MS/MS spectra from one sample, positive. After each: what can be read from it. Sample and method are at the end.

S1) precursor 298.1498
high, >33%: [55.053 [C4H7+] 73.065 [C4H9O+] 85.029 [C4H5O2+] 101.059 [C5H9O2+]]
mid, 8-33%: [55.076 57.032 61.010 69.033 [C4H5O+] 86.095 97.028 [C5H5O2+] 127.039 [C6H7O3+] 136.061 145.048 [C6H9O4+] 158.997 168.920 184.121]
low, <8%: [98.975 189.092]
ID: Tentative composition C11H24NO8+. (p = 0.89). Elutes at 0.7 min.

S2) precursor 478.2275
high, >33%: [177.092 245.117 [C15H17O3+] 263.128]
mid, 8-33%: [83.048 [C5H7O+] 217.121 [C14H17O2+] 264.131 280.128 281.139 [C15H21O5+]]
low, <8%: [85.027 117.067 185.095 [C13H13O+] 187.074 [C12H11O2+] 227.107 [C15H15O2+] 235.135 246.115 362.956 370.119 443.195]
ID: C21H36NO11+; most likely C21H32O11 as [M+NH4]+. No structure assigned. (p = 0.82). Elutes at 0.7 min.

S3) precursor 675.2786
high, >33%: [499.211 521.253 525.190 538.202 [C36H28NO4+] 543.200 584.237 611.227 643.255 [C36H36N4NaO6+ (loss of CH4O)] 644.256 [C36H37N4NaO6+•] 675.273 [C37H40N4NaO7+ precursor]]
mid, 8-33%: [524.178 557.215 558.219 582.224 583.232 587.262 588.276 [C36H36N4O4+•] 647.280 [C36H40N4NaO6+ (loss of CO)]]
ID: C37H40N4NaO7+; most likely C37H40N4O7 as [M+Na]+. No structure assigned. This scan alone may not settle the call. (p = 0.87). Elutes at 6.1 min.
Ranked candidates for C37H40N4O7 [M+Na]+: C=Cc1c(C)c2cc3nc(c4c5nc(cc6[nH]c(cc1[nH]2)c(C)c6CC)C(C)=C5C(=O)OC4(OC)C(=O)OC)C(CCC(=O)OC)C3C, p=0.13; C=Cc1c(C)c2cc3nc(c(C(=O)C(=O)OC)c4nc(cc5[nH]c(cc1[nH]2)c(C)c5CC)C(C)=C4C(=O)OC)C(CCC(=O)OC)C3C (in silico), p=0.03; something else, p=0.84

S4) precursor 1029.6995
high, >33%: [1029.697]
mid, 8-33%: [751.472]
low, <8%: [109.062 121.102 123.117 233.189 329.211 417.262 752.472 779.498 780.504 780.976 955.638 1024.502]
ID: Low-mass fragments fit 123.117 C9H15+, 121.102 C9H13+. Formula: undetermined. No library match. Elutes at 9.2 min.

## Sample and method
Source: Thapsia garganica
Preparation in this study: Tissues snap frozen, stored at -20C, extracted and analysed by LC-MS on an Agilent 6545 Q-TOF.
Data set: Thapsia Chemical Defense
Keywords: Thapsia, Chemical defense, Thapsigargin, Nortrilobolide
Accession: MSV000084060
